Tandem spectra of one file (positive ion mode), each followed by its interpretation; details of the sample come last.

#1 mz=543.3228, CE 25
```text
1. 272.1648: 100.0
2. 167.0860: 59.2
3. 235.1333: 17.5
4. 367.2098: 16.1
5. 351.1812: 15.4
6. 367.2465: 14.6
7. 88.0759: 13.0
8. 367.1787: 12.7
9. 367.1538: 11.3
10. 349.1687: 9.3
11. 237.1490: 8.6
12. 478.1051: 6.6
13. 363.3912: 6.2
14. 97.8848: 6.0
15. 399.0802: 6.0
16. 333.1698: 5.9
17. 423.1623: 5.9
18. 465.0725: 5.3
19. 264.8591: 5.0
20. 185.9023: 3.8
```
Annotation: Ion formula probably C34H43N2O4+. A better scan would help confirm this.
Peaks:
367.1787 = C22H25NO4+•
272.1648 = C17H22NO2+
237.1490 = C14H21O3+
235.1333 = C14H19O3+
167.0860 = C13H11+
88.0759 = C4H10NO+

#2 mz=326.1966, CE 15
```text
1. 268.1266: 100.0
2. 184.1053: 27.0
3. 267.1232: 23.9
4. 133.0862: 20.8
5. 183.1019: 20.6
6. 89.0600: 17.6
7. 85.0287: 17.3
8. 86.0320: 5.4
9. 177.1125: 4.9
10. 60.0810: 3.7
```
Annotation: Ion formula probably C17H28NO5+. This spectrum alone may not be enough to confirm it. Some main peaks are unassigned, so the spectrum may be mixed.

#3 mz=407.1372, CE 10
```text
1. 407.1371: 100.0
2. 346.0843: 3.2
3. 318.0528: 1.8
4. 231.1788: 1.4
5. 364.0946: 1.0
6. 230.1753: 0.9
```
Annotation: [M+H]+ of C20H23ClN2O5; best candidate, uncertain: Amlodipine metabolite M9, CCOC(=O)c1c(COCCN)nc(C)c(C(=O)OC)c1-c1ccccc1Cl.
Structure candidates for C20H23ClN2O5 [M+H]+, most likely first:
Amlodipine metabolite M9, CCOC(=O)c1c(COCCN)nc(C)c(C(=O)OC)c1-c1ccccc1Cl 59%
CCOC(=O)c1c(COCCN)nc(C)c(C(=O)CO)c1-c1ccccc1Cl 12%
none of these 29%
Peaks:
407.1371 = C20H24ClN2O5+ precursor
364.0946 = C18H19ClNO5+ (loss of C2H5N)
346.0843 = C18H17ClNO4+ (loss of C2H7NO)
318.0528 = C16H13ClNO4+ (loss of C4H11NO)

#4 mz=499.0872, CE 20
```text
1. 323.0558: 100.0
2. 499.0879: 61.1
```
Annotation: Ion formula probably C24H19O12+.
Peaks:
499.0879 = C24H19O12+ precursor
323.0558 = C18H11O6+

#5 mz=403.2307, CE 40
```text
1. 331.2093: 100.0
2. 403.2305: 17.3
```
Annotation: C18H36NaO8+; most likely C18H36O8 as [M+Na]+. No structure assigned. A better scan would help confirm this.
Structure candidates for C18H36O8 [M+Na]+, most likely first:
CCC(C)COCCOCCOCCOCCOCCOCCC(=O)O 27%
CCCCCOCCOCCOCCOCCOCCOCCC(=O)O 24%
none of these 49%
Peaks:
403.2305 = C18H36NaO8+ precursor
331.2093 = C15H32NaO6+ (loss of C3H4O2)

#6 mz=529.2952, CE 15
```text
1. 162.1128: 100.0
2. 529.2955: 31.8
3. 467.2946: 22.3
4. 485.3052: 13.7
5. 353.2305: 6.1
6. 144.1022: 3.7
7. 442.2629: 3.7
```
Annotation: Tentative formulas, best first: C26H45N2O7S+ (100% of fragment height). If C26H45N2O7S+: assigned ions: 485.3052 C25H45N2O5S+, 467.2946 C25H43N2O4S+, 353.2305 C24H33S+, 162.1128 C7H16NO3+. Losses from the precursor: CO2 to 485.3052.

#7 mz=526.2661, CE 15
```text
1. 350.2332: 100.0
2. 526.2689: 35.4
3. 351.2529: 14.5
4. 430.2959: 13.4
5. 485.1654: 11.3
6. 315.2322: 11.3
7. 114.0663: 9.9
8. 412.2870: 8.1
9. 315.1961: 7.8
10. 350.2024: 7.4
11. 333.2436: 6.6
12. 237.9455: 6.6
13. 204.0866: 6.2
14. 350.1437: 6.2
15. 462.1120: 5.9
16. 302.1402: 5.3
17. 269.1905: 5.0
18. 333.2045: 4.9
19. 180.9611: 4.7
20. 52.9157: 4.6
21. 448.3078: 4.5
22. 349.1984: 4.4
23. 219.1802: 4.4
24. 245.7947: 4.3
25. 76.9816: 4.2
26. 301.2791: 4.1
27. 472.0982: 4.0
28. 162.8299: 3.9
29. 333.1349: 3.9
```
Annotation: Ion formula probably C26H40NO10+. A better scan would help confirm this.
Peaks:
526.2689 = C26H40NO10+ precursor
351.2529 = C21H35O4+
350.2332 = C20H32NO4+
333.2436 = C21H33O3+
315.2322 = C21H31O2+
315.1961 = C20H27O3+
269.1905 = C19H25O+
204.0866 = C8H14NO5+
180.9611 = C3HO9+

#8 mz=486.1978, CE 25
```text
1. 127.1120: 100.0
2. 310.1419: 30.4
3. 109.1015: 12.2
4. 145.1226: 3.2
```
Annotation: [M+NH4]+ of C22H28O11; a weak lead is CCC(CCC(C)=O)COC(=O)c1ccccc1C(=O)OC1OC(C(=O)O)C(O)C(O)C1O or something close to it. Another ion of the same compound would help confirm this.
Peaks:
310.1419 = C16H22O6+•
127.1120 = C8H15O+
109.1015 = C8H13+

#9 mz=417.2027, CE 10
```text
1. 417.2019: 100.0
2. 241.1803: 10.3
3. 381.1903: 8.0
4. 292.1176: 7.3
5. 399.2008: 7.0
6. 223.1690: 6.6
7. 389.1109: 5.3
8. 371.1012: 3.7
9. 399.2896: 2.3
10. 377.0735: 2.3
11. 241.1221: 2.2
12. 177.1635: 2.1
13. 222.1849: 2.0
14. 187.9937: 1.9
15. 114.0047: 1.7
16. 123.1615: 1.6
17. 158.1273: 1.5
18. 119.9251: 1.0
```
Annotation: The ion is C22H29N2O6+. A better scan would help confirm this.

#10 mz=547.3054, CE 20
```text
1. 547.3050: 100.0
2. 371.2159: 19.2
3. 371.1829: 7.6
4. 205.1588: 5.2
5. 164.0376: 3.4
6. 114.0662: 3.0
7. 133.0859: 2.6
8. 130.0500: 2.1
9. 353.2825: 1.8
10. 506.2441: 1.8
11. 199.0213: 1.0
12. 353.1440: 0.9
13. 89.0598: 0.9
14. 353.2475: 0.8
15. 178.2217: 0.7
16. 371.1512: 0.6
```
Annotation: Small ions: 133.0859 C6H13O3+, 130.0500 C5H8NO3+, 114.0662 C4H8N3O+.

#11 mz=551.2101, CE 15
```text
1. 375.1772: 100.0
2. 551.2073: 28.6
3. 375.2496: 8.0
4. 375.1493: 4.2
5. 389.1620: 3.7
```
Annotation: The ion is C25H36NaO12+. Another ion of the same compound would help confirm this.

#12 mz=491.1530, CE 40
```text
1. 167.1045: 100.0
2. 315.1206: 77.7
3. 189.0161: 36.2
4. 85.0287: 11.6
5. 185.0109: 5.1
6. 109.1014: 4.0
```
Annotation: Ion formula probably C22H28NaO11+.
Peaks:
315.1206 = C16H20NaO5+
189.0161 = C8H6NaO4+
167.1045 = C8H16NaO2+
109.1014 = C8H13+
85.0287 = C4H5O2+

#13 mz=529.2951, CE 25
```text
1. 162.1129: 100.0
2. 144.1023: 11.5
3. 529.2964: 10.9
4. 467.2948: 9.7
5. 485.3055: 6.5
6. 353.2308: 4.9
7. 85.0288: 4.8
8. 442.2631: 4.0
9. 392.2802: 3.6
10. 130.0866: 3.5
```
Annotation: Tentative formulas, best first: C26H45N2O7S+ (100% of fragment height). If C26H45N2O7S+: main product ions: 485.3055 C25H45N2O5S+, 467.2948 C25H43N2O4S+, 353.2308 C24H33S+, 162.1129 C7H16NO3+, 144.1023 C7H14NO2+, 85.0288 C4H5O2+.

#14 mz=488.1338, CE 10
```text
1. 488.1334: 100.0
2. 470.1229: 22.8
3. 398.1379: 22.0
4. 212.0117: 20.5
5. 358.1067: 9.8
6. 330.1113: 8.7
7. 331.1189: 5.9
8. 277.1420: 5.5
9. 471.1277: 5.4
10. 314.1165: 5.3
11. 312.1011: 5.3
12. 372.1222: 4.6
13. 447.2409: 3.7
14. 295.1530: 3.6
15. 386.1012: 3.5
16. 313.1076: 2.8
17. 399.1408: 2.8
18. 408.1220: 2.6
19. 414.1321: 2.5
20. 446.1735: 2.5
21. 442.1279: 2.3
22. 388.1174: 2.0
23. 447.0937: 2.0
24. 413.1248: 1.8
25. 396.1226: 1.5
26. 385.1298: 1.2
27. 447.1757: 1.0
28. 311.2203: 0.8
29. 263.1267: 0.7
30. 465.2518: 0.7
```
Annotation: Losses from the precursor: H2O to 470.1229, CH2O2 to 442.1279, C6H8O6 to 312.1011.

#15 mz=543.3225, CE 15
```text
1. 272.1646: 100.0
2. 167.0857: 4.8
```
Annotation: Ion formula probably C34H43N2O4+.
Peaks:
272.1646 = C17H22NO2+
167.0857 = C13H11+

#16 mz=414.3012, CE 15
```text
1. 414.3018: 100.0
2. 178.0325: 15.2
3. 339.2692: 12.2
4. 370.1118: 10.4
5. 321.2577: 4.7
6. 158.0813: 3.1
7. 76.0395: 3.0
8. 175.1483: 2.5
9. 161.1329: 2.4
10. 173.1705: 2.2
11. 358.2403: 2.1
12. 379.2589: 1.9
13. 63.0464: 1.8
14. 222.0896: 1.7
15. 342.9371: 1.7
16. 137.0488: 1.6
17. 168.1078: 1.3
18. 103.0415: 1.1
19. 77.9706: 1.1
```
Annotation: Ion formula probably C26H40NO3+. A better scan would help confirm this.

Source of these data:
Study organism: Homo sapiens
Title: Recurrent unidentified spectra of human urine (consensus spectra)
